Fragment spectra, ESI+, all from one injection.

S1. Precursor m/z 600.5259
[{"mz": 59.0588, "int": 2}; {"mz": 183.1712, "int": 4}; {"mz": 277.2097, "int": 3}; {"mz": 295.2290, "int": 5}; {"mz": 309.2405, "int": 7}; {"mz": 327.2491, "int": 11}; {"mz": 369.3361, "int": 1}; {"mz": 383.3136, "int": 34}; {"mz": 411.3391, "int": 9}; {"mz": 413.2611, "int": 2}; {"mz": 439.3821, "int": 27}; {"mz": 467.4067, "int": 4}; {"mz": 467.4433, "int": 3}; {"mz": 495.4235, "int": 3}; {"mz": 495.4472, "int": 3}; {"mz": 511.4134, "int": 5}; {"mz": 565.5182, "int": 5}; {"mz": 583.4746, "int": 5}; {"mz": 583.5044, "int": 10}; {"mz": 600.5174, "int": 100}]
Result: Ion formula C35H70NO6+; adduct and structure open. A better scan would help confirm this. RT 474 s.

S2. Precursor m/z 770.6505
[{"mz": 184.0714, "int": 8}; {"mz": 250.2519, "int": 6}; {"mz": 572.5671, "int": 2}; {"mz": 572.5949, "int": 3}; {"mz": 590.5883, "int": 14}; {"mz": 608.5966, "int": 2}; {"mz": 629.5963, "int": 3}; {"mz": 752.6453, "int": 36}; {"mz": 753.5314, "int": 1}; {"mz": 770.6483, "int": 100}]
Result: Tentative composition C45H88NO8+. RT 466 s.

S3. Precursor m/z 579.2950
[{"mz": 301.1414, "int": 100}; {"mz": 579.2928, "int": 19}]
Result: Ion formula C32H44NaO8+; adduct and structure open. A better scan would help confirm this. RT 472 s.

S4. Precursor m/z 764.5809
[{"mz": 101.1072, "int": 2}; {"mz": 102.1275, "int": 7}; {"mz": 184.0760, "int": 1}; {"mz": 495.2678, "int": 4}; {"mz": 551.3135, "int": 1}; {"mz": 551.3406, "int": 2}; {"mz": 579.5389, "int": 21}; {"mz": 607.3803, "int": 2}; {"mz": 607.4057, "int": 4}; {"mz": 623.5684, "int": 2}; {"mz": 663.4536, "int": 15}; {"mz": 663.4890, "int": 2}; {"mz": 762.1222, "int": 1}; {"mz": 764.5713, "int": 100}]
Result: Fragments with one fitting formula: 102.1275 C6H16N+, 101.1072 C5H13N2+. RT 461 s.

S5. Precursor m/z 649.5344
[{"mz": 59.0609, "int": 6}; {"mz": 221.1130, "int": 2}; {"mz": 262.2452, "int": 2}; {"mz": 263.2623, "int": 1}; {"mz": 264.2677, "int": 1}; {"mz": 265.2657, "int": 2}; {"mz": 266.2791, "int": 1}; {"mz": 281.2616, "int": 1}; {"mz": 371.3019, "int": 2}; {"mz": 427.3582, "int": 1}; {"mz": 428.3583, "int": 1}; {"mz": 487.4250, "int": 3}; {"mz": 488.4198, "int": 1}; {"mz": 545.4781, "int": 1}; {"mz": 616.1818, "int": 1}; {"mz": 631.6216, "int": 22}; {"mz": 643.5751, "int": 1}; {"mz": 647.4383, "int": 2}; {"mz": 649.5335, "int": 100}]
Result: Ion formula C42H74KO2+; adduct and structure open. This ion alone may not settle the call. RT 488 s.

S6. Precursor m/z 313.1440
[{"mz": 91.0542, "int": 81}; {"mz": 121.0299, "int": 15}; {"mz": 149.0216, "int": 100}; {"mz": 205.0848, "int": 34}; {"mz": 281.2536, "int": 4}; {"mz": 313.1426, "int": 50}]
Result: Ion formula C19H21O4+; adduct and structure open. A better scan would help confirm this. RT 473 s.
Peaks: 91.0542 = C7H7+ | 205.0848 = C12H13O3+ (C7H8O lost) | 313.1426 = C19H21O4+ (precursor)

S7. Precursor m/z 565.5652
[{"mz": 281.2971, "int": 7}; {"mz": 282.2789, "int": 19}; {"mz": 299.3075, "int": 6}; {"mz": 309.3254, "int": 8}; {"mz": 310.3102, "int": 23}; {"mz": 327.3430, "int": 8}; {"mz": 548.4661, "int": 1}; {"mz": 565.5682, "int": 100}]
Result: Likely N-[2-(hexadecanoylamino)ethyl]octadecanamide, CCCCCCCCCCCCCCCCCC(=O)NCCNC(=O)CCCCCCCCCCCCCCC or a close isomer (C36H72N2O2, [M+H]+). RT 468 s.
Peaks: 282.2789 = C18H36NO+ | 309.3254 = C20H41N2+ | 310.3102 = C20H40NO+ | 565.5682 = C36H73N2O2+ (precursor)
Ranked candidates for C36H72N2O2 [M+H]+: N-[2-(hexadecanoylamino)ethyl]octadecanamide, CCCCCCCCCCCCCCCCCC(=O)NCCNC(=O)CCCCCCCCCCCCCCC, p=0.73 | something else, p=0.27

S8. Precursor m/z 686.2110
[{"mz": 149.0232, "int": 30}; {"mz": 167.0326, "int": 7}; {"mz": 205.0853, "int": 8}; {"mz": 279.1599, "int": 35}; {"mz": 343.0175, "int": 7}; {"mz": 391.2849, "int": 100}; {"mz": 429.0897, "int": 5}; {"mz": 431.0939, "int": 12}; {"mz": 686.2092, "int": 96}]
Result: Tentative formulas, best first: C30H40NO15S+ 0.10. RT 489 s.

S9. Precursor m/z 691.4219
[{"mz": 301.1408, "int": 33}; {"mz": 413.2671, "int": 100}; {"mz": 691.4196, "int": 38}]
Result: Tentative composition C40H60NaO8+. A better scan would help confirm this. RT 482 s.

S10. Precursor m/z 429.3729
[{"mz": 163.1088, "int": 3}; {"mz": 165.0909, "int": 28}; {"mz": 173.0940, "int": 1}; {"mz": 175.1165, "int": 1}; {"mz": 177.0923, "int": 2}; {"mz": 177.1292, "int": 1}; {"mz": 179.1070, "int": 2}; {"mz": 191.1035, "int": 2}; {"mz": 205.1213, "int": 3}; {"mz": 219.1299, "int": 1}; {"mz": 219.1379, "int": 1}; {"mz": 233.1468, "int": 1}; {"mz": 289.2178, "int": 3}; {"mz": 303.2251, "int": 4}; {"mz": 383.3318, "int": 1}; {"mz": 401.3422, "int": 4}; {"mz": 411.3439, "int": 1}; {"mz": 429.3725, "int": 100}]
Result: Tentative composition C29H49O2+. RT 456 s.
Peaks: 165.0909 = C10H13O2+ | 179.1070 = C11H15O2+ | 205.1213 = C13H17O2+ | 219.1379 = C14H19O2+ | 289.2178 = C19H29O2+ (C10H20 lost) | 383.3318 = C27H43O+ (C2H6O lost) | 401.3422 = C27H45O2+ (C2H4 lost) | 429.3725 = C29H49O2+ (precursor)

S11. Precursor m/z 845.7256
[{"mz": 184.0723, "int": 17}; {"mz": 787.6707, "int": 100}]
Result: Probably HexCer 42:1;O3, C48H93NO9, as [M+NH4]+. A better scan would help confirm this. RT 468 s.
Peaks: 787.6707 = C45H91N2O8+ (C3H6O lost)

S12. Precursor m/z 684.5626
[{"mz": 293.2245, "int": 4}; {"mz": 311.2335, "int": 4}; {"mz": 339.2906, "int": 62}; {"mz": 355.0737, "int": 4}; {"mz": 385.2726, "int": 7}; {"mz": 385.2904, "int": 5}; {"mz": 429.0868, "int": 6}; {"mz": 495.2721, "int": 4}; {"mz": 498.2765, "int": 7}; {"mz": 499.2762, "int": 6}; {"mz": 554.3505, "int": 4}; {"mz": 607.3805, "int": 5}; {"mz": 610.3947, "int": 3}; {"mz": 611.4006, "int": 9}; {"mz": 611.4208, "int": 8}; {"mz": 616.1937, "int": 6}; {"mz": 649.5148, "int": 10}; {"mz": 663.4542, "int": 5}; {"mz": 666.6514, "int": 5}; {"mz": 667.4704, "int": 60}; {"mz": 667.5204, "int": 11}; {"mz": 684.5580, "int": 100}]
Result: Ion formula C43H74NO5+; adduct and structure open. RT 457 s.

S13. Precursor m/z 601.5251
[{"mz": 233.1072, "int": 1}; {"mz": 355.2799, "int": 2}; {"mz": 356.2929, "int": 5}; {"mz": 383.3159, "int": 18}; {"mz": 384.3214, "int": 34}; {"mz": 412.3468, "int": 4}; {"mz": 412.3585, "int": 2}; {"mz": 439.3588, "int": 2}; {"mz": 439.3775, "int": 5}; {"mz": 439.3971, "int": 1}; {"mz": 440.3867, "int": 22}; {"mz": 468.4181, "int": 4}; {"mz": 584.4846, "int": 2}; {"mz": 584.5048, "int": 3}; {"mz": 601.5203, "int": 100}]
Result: Tentative composition C35H70NO6+. RT 468 s.

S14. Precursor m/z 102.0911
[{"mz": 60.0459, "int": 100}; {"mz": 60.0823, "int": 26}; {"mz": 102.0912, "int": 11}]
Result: Tentative composition C5H12NO+. RT 466 s.

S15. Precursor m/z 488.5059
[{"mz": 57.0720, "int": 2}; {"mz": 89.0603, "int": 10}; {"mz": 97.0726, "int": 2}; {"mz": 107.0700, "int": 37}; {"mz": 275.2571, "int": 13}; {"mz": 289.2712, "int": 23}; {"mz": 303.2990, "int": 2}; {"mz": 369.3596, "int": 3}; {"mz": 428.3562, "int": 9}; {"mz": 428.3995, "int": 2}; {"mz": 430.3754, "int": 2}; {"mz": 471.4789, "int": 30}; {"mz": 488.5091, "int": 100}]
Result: Fragments with one fitting formula: 107.0700 C4H11O3+, 89.0603 C4H9O2+. Often a marker: 89.0603 (polyethylene glycol unit); isomers are possible. RT 488 s.

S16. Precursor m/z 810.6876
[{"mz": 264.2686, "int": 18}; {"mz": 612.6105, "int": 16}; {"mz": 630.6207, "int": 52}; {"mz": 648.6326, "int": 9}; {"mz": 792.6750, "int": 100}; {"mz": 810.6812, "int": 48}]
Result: A weak lead: HexCer 42:2;O2, C48H91NO8, [M+H]+. RT 477 s.
Peaks: 264.2686 = C18H34N+ | 612.6105 = C42H78NO+ (C6H14O7 lost) | 630.6207 = C42H80NO2+ (C6H12O6 lost) | 648.6326 = C42H82NO3+ (C6H10O5 lost) | 792.6750 = C48H90NO7+ (H2O lost) | 810.6812 = C48H92NO8+ (precursor)

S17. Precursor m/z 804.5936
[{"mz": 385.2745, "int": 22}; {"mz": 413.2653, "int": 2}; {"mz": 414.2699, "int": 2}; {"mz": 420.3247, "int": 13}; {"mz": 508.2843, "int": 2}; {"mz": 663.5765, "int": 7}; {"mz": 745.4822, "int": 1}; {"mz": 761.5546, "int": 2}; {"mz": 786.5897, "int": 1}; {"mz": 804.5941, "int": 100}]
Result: Probably PE O-42:7, C47H82NO7P, as [M+H]+. RT 466 s.
Peaks: 385.2745 = C25H37O3+ | 508.2843 = C27H43NO6P+ | 804.5941 = C47H83NO7P+ (precursor)

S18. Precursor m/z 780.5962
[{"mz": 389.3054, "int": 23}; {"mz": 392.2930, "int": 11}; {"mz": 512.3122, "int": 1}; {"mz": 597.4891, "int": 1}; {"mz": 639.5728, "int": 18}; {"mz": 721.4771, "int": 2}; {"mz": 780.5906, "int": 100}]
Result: A weak lead: PE O-40:5, C45H82NO7P, [M+H]+. RT 460 s.
Peaks: 389.3054 = C25H41O3+ | 512.3122 = C27H47NO6P+ | 639.5728 = C43H75O3+ (C2H8NO4P lost) | 780.5906 = C45H83NO7P+ (precursor)

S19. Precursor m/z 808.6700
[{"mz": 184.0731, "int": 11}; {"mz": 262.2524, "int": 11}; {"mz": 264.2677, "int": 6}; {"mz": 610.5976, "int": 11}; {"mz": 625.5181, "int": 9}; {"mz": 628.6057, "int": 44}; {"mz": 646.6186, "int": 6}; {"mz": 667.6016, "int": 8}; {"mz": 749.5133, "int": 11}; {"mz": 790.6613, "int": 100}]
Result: Ion formula C48H90NO8+; adduct and structure open. A better scan would help confirm this. RT 457 s.

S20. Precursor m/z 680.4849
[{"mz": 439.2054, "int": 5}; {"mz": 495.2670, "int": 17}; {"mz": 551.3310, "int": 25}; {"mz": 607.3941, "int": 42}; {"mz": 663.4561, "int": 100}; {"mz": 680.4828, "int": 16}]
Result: [M+NH4]+ of C42H63O4P; best candidate, uncertain: Tris(2,4-di-tert-butylphenyl)phosphate, CC(C)(C)c1ccc(OP(=O)(Oc2ccc(C(C)(C)C)cc2C(C)(C)C)Oc2ccc(C(C)(C)C)cc2C(C)(C)C)c(C(C)(C)C)c1. RT 457 s.
Peaks: 439.2054 = C26H32O4P+ | 495.2670 = C30H40O4P+ (C12H27N lost) | 551.3310 = C34H48O4P+ (C8H19N lost) | 607.3941 = C38H56O4P+ (C4H11N lost) | 663.4561 = C42H64O4P+ (NH3 lost) | 680.4828 = C42H67NO4P+ (precursor)
Ranked candidates for C42H63O4P [M+NH4]+: Tris(2,4-di-tert-butylphenyl)phosphate, CC(C)(C)c1ccc(OP(=O)(Oc2ccc(C(C)(C)C)cc2C(C)(C)C)Oc2ccc(C(C)(C)C)cc2C(C)(C)C)c(C(C)(C)C)c1, p=0.61 | tris(3,5-ditert-butylphenyl) phosphate, CC(C)(C)c1cc(OP(=O)(Oc2cc(C(C)(C)C)cc(C(C)(C)C)c2)Oc2cc(C(C)(C)C)cc(C(C)(C)C)c2)cc(C(C)(C)C)c1, p=0.04 | something else, p=0.35

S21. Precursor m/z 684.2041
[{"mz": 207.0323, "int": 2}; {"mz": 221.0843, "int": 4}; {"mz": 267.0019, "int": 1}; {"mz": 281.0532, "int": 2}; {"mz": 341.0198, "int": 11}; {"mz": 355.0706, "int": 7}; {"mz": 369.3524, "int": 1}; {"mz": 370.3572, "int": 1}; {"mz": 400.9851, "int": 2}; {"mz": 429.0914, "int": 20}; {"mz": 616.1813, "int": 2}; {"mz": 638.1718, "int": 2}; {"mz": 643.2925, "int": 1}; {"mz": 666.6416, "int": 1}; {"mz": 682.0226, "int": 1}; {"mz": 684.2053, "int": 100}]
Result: Reads as siloxane background ion. RT 489 s.

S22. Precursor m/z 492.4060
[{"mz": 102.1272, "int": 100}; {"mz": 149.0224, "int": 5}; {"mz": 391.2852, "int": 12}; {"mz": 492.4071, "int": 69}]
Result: Tentative composition C30H54NO4+. RT 479 s.
Peaks: 149.0224 = C8H5O3+ | 391.2852 = C24H39O4+ (C6H15N lost) | 492.4071 = C30H54NO4+ (precursor)

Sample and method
Species: Mus musculus
Run details: treatment: high-fat diet, diet reversed to control; strain: C57BL/6; time: 24 weeks of age; material: plasma
Project: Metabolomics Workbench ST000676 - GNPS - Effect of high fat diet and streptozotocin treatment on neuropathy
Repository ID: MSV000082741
